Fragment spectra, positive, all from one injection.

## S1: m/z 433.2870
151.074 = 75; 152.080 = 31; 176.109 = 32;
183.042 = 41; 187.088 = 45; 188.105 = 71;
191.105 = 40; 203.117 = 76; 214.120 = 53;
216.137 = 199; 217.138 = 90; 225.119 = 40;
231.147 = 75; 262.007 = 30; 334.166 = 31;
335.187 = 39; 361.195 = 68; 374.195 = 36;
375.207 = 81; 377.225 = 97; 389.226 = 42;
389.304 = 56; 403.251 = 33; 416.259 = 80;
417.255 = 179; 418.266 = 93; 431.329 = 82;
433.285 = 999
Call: Precursor loses C4H8 to 377.225. Observed at 10.9 min.

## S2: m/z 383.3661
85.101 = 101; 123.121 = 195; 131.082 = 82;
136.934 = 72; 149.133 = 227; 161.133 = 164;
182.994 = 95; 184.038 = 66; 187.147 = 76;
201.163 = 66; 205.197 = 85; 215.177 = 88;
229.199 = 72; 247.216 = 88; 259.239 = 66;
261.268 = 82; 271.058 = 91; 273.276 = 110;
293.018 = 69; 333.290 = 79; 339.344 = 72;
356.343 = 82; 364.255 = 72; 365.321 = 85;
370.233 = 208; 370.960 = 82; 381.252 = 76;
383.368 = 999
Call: Best ion formula, uncertain: C28H47+. Observed at 11.0 min.

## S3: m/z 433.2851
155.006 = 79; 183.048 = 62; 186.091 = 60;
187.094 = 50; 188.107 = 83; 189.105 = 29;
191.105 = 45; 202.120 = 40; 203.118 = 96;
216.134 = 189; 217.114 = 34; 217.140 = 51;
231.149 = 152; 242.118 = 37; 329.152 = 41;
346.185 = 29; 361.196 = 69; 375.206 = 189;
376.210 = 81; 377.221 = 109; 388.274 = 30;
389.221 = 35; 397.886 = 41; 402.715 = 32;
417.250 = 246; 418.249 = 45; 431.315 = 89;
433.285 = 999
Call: Best ion formula, uncertain: C28H37N2O2+. Observed at 10.9 min.

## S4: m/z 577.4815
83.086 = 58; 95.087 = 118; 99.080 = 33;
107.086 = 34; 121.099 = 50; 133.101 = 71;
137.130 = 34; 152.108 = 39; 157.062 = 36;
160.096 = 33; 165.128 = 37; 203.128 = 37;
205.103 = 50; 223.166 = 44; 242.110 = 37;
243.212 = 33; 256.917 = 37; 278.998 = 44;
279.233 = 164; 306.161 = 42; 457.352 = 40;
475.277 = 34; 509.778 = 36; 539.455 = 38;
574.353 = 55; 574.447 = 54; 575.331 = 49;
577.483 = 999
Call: Best ion formula, uncertain: C36H65O5+. Observed at 11.0 min.

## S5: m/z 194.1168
80.946 = 76; 134.972 = 59; 135.044 = 408 (C8H7O2+ (loss of C3H9N));
136.071 = 73; 152.115 = 80; 154.085 = 114;
194.118 = 999 (precursor)
Call: Best ion formula, uncertain: C11H16NO2+. Observed at 10.9 min.

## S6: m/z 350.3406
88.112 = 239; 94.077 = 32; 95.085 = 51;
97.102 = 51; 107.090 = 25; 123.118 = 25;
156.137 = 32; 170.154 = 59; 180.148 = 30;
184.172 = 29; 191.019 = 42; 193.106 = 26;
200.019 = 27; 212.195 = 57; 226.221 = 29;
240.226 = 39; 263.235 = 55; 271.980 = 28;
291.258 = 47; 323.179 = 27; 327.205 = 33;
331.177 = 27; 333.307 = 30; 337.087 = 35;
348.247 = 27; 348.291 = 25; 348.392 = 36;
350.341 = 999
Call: [M+H]+ of C23H43NO; probably amylamine-C18:2, CCCCCC=CCC=CCCCCCCCC(=O)NCCCCC or a near isomer. Observed at 10.9 min.

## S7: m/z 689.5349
133.101 = 127 (C10H13+); 159.114 = 183; 169.104 = 78;
221.150 = 88; 228.192 = 80; 245.151 = 121;
248.179 = 86; 262.219 = 95; 279.230 = 256 (C18H31O2+);
280.228 = 112; 281.240 = 95; 297.252 = 159;
315.219 = 82; 315.252 = 489 (C18H35O4+); 339.263 = 125;
355.263 = 999 (C24H35O2+); 356.257 = 222; 357.278 = 618 (C24H37O2+);
358.269 = 82; 373.277 = 151; 653.517 = 476 (C42H69O5+ (loss of 2 H2O));
654.529 = 185; 671.535 = 93; 686.439 = 235;
686.599 = 80; 687.476 = 192; 687.545 = 101;
687.626 = 78
Call: Best ion formula, uncertain: C42H73O7+. This scan alone may not settle the call. Observed at 11.0 min.

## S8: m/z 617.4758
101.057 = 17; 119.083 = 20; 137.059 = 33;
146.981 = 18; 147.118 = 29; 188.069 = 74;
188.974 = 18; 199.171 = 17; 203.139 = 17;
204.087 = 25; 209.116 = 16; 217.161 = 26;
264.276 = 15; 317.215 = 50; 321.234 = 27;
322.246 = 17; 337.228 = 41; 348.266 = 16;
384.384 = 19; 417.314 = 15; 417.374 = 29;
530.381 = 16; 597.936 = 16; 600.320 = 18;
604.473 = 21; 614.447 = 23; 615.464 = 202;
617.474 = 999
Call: Best ion formula, uncertain: C36H66NaO6+. This scan alone may not settle the call. Observed at 11.0 min.

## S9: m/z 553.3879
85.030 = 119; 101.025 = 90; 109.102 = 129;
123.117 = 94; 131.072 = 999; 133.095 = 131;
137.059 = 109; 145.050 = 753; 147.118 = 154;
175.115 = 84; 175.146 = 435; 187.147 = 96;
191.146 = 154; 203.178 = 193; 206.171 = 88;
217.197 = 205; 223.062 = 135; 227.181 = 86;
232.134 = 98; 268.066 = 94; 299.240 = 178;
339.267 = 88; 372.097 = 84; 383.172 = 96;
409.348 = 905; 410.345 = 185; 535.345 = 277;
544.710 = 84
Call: Best ion formula, uncertain: C35H53O5+. This scan alone may not settle the call. Observed at 10.9 min.

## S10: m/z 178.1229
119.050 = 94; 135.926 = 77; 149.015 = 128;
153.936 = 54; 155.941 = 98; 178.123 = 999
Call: Ion formula C11H16NO+; adduct and structure open. This scan alone may not settle the call. Observed at 10.8 min.

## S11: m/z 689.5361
97.103 = 83; 161.136 = 109; 184.073 = 165 (C9H12O4+•);
261.220 = 98 (C18H29O+); 263.235 = 260; 279.232 = 387 (C18H31O2+);
280.232 = 99; 281.246 = 908 (C18H33O2+); 282.251 = 94;
297.245 = 626; 299.256 = 383; 300.257 = 77;
315.254 = 713 (C18H35O4+); 316.257 = 139; 337.251 = 86 (C24H33O+);
339.266 = 103 (C24H35O+); 355.264 = 999 (C24H35O2+); 356.267 = 176;
357.277 = 880 (C24H37O2+); 358.280 = 209; 373.278 = 275;
375.295 = 93; 651.505 = 78; 653.512 = 82 (C42H69O5+ (loss of 2 H2O));
671.521 = 109 (C42H71O6+ (loss of H2O)); 686.447 = 160; 687.282 = 107;
687.429 = 85
Call: Best ion formula, uncertain: C42H73O7+. This scan alone may not settle the call. Observed at 10.8 min.

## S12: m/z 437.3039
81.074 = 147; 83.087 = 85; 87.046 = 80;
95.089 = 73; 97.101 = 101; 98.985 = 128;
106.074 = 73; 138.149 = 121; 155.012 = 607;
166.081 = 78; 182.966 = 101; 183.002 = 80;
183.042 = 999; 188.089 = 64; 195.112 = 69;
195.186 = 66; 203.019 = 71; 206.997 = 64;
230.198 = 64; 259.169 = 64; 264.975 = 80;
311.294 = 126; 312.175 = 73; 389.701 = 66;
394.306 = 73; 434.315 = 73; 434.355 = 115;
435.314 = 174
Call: By mass alone: 97.101 C7H13+. Observed at 10.8 min.

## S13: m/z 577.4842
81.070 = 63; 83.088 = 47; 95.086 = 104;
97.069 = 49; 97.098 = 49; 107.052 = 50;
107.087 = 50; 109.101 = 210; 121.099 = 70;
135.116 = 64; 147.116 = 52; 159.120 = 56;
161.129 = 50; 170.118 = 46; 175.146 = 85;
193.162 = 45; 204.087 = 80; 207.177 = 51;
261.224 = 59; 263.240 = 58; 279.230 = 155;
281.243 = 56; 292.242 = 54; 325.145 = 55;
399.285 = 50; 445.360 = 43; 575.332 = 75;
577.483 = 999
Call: Best ion formula, uncertain: C36H65O5+. This scan alone may not settle the call. Observed at 11.0 min.

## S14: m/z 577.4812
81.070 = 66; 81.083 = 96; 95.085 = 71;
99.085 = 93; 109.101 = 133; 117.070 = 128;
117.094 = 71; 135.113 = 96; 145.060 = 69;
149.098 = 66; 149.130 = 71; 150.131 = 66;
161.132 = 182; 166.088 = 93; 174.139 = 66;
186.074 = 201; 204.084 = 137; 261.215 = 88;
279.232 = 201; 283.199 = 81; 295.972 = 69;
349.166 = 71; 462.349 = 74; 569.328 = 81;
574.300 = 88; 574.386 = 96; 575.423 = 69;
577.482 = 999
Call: Best ion formula, uncertain: C36H65O5+. Observed at 11.0 min.

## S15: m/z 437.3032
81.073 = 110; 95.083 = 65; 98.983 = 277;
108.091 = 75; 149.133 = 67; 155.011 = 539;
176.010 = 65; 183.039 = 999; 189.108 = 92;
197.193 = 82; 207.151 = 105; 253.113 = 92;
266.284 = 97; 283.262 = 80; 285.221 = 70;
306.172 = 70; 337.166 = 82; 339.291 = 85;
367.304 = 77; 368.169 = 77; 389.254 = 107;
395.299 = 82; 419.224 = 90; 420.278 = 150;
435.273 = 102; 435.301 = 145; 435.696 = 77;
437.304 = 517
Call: Precursor loses NH3 to 420.278. By mass alone: 149.133 C11H17+. Observed at 10.8 min.

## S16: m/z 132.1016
83.997 = 45; 86.097 = 721 (C5H12N+ (loss of CH2O2)); 87.101 = 54;
97.010 = 60; 109.020 = 45; 115.966 = 89;
120.927 = 33; 121.021 = 29; 121.959 = 45;
126.956 = 54; 132.101 = 999 (precursor)
Call: Tentatively Leucine, CC(C)CC(N)C(=O)O or a related isomer (C6H13NO2, [M+H]+). Likely class: Carboxylic acids and derivatives. Observed at 10.8 min.
Chance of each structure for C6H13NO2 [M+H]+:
- Leucine, CC(C)CC(N)C(=O)O: 51%
- Isoleucine, CCC(C)C(N)C(=O)O: 7%
- none of these: 42%

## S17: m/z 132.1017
86.097 = 999 (C5H12N+ (loss of CH2O2)); 88.005 = 53; 88.999 = 29;
97.009 = 145; 109.019 = 76; 110.016 = 74;
111.017 = 198; 116.972 = 58; 118.967 = 58;
132.102 = 493 (precursor)
Call: Tentatively Leucine, CC(C)CC(N)C(=O)O or a related isomer (C6H13NO2, [M+H]+). Likely class: Carboxylic acids and derivatives. This scan alone may not settle the call. Observed at 10.8 min.
Chance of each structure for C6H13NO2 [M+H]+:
- Leucine, CC(C)CC(N)C(=O)O: 55%
- Isoleucine, CCC(C)C(N)C(=O)O: 10%
- none of these: 35%

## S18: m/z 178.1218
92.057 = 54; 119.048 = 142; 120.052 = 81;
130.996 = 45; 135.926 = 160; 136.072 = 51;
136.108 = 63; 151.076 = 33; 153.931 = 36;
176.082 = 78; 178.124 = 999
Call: Best ion formula, uncertain: C11H16NO+. Observed at 10.8 min.

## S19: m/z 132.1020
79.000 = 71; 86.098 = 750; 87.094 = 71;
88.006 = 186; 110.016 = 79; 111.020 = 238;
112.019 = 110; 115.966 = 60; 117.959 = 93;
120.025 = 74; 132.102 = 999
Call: Ion formula C6H14NO2+; adduct and structure open. This scan alone may not settle the call. Observed at 10.8 min.

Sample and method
Organism: Mus musculus
Instrument: maXis
Genotype: wild type
Material: feces
Treatment: normal chow diet
Extract: ethanol-water (9:1)
Antibiotics: none
Time: 6 months
Strain: C57Bl/6
Method: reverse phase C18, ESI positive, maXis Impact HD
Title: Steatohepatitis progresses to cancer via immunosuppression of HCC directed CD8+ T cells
